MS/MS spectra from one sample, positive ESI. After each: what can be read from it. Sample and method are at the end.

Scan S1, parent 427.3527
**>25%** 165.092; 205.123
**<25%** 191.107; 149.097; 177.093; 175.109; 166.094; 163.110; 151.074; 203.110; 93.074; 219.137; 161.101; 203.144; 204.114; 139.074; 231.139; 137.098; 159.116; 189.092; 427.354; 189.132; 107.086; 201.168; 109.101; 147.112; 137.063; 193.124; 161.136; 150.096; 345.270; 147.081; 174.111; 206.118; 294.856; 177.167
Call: By mass alone: 159.116 C12H15+, 109.101 C8H13+. No formula scored well. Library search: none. Observed at 677 s.

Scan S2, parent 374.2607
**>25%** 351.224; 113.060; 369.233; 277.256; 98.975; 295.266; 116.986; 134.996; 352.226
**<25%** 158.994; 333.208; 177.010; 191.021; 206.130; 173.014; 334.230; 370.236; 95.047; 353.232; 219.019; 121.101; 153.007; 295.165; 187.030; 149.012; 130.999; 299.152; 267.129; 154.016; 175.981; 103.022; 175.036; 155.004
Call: By mass alone: 121.101 C9H13+, 113.060 C6H9O2+. No formula scored well. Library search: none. Observed at 670 s.

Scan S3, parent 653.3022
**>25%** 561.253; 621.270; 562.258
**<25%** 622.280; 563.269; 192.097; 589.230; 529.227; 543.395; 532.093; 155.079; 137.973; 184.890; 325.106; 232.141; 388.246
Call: Ion C37H41N4O7+, likely [M+H]+ of C37H40N4O7; structure open. (p = 0.95). Observed at 674 s.
Peak formulas, by exact mass: m/z 192.097 C6H14N3O4+ | m/z 388.246 C23H34NO4+ | m/z 589.230 C36H33N2O6+ (loss of CH8N2O) | m/z 621.270 C36H37N4O6+ (loss of CH4O) | m/z 622.280 C36H38N4O6+•
Possible structures for C37H40N4O7 [M+H]+ (probability): 14% C=Cc1c2[nH]c(c1C)C=C1N=C(C(=C(O)C(=O)OC)C3=NC(=CC4=NC(=C2)C(C)=C4CC)C(C)=C3C(=O)OC)C(CCC(=O)OC)C1C | 9% C=Cc1c(C)c2cc3nc(c4c5nc(cc6[nH]c(cc1[nH]2)c(C)c6CC)C(C)=C5C(=O)OC4(OC)C(=O)OC)C(CCC(=O)OC)C3C | 8% C=CC1=C(C)C2=NC1=Cc1[nH]c(c(CC)c1C)C=C1N=C(C(C(=O)OC)=C1C)C(C(=O)OC)=C1N=C(C2=CO)C(C)C1CCC(=O)OC | 69% other

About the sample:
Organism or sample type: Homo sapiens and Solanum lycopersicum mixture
Mass spectrometer: maXis
Preparation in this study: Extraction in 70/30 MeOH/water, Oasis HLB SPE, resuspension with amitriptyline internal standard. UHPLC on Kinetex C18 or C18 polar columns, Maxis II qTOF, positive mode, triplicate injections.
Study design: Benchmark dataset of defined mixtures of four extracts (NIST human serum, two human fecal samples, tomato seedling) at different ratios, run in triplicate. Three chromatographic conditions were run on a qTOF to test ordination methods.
Sample: serum percent: 0; extract: 70/30 methanol/water, SPE Oasis HLB; material: mixture of human serum (NIST SRM 1950), human fecal extracts and tomato seedling extract
Data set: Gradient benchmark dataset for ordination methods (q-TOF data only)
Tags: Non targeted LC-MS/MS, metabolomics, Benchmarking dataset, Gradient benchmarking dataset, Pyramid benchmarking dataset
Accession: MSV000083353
